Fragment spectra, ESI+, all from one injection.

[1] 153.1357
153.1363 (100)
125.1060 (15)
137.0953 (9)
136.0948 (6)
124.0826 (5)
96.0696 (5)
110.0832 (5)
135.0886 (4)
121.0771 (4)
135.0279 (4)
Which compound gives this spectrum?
No confident formula. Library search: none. Elutes at 735 s.

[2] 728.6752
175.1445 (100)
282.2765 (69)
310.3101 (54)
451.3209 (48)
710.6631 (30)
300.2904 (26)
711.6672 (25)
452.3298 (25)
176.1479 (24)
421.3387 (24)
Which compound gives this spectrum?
Best ion formula, uncertain: C44H90NO6+. A better scan would help confirm this. Elutes at 581 s.

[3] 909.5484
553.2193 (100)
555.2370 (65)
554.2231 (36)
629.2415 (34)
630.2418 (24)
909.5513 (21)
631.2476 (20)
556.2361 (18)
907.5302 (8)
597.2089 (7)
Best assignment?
Ion C55H74N4NaO6+, likely [M+Na]+ of C55H74N4O6; structure open. Another ion of the same compound would help confirm this. Elutes at 685 s.
Fragment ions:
  553.2193: C33H30N4NaO3+
  556.2361: C36H32N2O4+•
  597.2089: C34H30N4NaO5+
  630.2418: C35H35N4NaO6+•
  909.5513: C55H74N4NaO6+ (precursor)

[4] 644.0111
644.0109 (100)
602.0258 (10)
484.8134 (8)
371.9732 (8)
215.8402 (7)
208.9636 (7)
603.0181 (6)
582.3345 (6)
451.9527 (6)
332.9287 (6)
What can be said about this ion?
Likely inorganic or metal-containing ion. Elutes at 789 s.

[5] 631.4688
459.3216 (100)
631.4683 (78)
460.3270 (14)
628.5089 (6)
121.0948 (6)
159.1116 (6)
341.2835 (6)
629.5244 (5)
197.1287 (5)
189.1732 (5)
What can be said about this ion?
Best ion formula, uncertain: C40H64NaO4+. Elutes at 587 s.
Fragment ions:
  341.2835: C24H37O+
  459.3216: C30H44NaO2+
  631.4683: C40H64NaO4+ (precursor)

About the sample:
Sample origin: Atta texana
MS platform: maXis
Material: fungus garden
Extract: dichloromethane-methanol (2:1)
Setting: fungus garden layer C
Method: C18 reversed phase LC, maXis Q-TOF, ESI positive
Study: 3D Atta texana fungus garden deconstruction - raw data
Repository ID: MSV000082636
